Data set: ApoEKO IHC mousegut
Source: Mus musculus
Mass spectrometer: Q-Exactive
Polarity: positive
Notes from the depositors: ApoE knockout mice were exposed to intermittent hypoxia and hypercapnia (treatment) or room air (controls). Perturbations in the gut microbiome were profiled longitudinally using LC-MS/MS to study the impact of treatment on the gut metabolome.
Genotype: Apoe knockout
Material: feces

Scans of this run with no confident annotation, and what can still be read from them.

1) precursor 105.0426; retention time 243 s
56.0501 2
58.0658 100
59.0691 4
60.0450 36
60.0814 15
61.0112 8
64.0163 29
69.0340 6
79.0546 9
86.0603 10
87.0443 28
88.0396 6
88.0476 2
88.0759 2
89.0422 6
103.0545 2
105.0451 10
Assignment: Composition C4H6N2Na+; not identified further. This ion alone may not settle the call. Some main peaks are unassigned, so the spectrum may be mixed.

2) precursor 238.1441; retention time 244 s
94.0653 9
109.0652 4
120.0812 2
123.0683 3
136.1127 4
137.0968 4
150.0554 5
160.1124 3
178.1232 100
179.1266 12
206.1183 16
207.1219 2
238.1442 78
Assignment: Ion C13H20NO3+, likely [M+H]+ of C13H19NO3; structure open. (p = 0.83)

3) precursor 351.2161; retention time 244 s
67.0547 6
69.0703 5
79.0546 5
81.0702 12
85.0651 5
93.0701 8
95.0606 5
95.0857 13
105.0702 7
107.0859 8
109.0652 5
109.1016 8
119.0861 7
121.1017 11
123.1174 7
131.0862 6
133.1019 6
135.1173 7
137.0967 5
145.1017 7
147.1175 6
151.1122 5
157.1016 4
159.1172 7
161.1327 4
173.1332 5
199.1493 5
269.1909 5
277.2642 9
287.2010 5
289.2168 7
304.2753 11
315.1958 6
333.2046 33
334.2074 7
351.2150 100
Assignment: Losses from the precursor: 2 H2O to 315.1958, CH2O2 + H2O to 287.2010. By mass alone: 135.1173 C10H15+, 121.1017 C9H13+, 109.1016 C8H13+, 107.0859 C8H11+, 105.0702 C8H9+, 95.0857 C7H11+, 93.0701 C7H9+, 81.0702 C6H9+.

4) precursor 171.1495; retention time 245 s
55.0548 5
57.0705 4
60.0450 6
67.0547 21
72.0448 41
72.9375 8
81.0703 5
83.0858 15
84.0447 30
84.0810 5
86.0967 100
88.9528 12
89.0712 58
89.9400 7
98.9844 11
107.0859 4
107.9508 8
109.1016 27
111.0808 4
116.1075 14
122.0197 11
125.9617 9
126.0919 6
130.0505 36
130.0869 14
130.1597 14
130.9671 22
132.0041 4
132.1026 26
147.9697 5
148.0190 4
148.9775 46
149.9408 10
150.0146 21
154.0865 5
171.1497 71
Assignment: Ion C9H19N2O+, likely [M+H]+ of C9H18N2O; structure open. This scan alone may not settle the call. (p = 0.89)

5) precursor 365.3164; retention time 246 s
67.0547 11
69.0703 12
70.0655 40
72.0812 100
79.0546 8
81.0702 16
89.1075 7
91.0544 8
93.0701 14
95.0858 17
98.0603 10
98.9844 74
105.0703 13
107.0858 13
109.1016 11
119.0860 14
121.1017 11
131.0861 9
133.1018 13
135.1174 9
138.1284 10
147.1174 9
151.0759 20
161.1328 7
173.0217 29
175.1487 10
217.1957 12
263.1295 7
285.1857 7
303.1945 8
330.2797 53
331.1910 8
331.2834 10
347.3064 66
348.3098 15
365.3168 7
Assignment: Fragment formulas: 347.3064 C22H39N2O+, 72.0812 C4H10N+. Tentatively the lipid FA 18:3;O amide of putrescine (C22H40N2O2, [M+H]+). (p = 0.50)

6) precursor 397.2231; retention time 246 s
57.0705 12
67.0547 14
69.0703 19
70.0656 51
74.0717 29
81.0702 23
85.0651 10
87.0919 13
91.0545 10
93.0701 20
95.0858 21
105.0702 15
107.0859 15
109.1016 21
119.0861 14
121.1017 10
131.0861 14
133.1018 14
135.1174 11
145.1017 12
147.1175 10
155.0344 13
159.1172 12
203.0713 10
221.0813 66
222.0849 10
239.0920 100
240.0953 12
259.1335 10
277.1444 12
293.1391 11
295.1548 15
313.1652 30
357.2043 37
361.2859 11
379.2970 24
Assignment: By mass alone: 109.1016 C8H13+, 107.0859 C8H11+, 95.0858 C7H11+, 93.0701 C7H9+, 81.0702 C6H9+, 74.0717 C2H8N3+, 70.0656 C4H8N+, 69.0703 C5H9+. Often a marker: 70.0656 (proline immonium); isomers are possible.

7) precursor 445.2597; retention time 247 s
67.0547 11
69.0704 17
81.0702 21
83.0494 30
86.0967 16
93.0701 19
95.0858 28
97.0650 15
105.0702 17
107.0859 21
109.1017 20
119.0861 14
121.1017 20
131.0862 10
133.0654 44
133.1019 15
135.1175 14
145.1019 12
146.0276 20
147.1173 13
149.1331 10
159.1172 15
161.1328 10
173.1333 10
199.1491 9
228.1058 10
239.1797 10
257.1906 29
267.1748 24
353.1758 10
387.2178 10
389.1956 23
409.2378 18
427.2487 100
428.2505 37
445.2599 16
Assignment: Losses from the precursor: H2O to 427.2487. By mass alone: 121.1017 C9H13+, 109.1017 C8H13+, 107.0859 C8H11+, 105.0702 C8H9+, 95.0858 C7H11+, 93.0701 C7H9+, 83.0494 C5H7O+, 81.0702 C6H9+.

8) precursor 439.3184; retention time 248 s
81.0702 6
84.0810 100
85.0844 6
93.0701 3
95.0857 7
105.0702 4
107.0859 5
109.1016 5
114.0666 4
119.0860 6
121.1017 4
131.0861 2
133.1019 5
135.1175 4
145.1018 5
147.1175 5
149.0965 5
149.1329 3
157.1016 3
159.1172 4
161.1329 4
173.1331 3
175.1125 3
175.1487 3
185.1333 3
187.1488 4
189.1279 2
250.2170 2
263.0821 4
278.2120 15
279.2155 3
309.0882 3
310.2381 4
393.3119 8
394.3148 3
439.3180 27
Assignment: Ion formula probably C24H43N2O5+. The call may need more than this one scan. (p = 0.65)

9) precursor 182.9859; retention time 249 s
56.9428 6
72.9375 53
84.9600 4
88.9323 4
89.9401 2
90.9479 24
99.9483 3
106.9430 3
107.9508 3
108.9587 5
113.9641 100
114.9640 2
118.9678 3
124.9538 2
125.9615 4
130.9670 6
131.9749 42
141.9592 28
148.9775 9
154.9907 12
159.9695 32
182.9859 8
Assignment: Reads as inorganic or metal-containing ion. (p = 0.80)

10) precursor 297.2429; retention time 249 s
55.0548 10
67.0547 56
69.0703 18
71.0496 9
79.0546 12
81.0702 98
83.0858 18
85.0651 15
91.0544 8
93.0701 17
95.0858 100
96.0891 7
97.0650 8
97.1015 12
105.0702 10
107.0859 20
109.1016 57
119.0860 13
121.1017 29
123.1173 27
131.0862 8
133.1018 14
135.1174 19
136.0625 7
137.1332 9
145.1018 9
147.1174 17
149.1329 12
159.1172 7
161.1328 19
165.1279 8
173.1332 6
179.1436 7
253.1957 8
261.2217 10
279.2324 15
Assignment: Fragments: 109.1016 C8H13+, 95.0858 C7H11+, 81.0702 C6H9+. Tentatively the lipid FA 18:1;O2 (C18H34O4, [M+H-H2O]+). (p = 0.55)

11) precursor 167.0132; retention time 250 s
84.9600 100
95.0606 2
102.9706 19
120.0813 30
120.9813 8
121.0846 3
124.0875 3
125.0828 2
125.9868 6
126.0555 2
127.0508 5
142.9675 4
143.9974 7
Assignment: Probably not a sample metabolite as such: calcium adduct ion, CaC5H7N2O2+. (p = 0.86)

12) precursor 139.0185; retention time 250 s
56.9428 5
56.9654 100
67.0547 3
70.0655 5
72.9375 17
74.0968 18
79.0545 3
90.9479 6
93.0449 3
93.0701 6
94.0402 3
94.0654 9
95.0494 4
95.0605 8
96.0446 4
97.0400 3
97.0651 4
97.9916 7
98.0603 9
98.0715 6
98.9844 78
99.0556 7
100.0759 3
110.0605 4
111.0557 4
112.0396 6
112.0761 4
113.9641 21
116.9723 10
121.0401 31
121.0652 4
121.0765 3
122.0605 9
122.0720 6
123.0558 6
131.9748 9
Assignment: Reads as inorganic or metal-containing ion. This scan alone may not settle the call. (p = 0.77)

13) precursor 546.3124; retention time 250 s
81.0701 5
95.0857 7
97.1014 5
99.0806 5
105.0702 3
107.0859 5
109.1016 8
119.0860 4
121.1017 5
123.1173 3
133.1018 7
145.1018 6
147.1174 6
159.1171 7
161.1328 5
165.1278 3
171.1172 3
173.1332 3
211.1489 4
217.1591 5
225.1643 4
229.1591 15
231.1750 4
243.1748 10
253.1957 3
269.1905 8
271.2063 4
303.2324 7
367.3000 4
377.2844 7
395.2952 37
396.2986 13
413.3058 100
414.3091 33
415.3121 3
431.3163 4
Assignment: Fragment formulas: 303.2324 C20H31O2+, 269.1905 C19H25O+, 243.1748 C17H23O+, 229.1591 C16H21O+, 159.1171 C12H15+, 109.1016 C8H13+. Ion formula probably C27H48NO8S+.

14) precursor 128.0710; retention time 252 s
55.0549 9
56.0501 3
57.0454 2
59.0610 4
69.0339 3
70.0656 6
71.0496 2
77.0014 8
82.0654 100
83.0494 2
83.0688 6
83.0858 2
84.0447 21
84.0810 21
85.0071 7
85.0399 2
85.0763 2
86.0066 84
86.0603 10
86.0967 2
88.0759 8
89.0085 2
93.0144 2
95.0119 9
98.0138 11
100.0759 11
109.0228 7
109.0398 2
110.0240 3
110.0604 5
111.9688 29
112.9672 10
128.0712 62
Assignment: Ion formula probably C6H10NO2+. (p = 0.90)

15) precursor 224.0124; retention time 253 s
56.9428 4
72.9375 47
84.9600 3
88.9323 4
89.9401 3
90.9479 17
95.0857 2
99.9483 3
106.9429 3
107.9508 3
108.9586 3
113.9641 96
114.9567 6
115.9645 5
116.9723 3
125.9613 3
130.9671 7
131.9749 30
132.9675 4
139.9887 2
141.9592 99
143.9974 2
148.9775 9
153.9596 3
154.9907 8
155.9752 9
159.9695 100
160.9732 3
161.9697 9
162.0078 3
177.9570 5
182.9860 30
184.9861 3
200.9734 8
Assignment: Reads as inorganic or metal-containing ion. (p = 0.80)
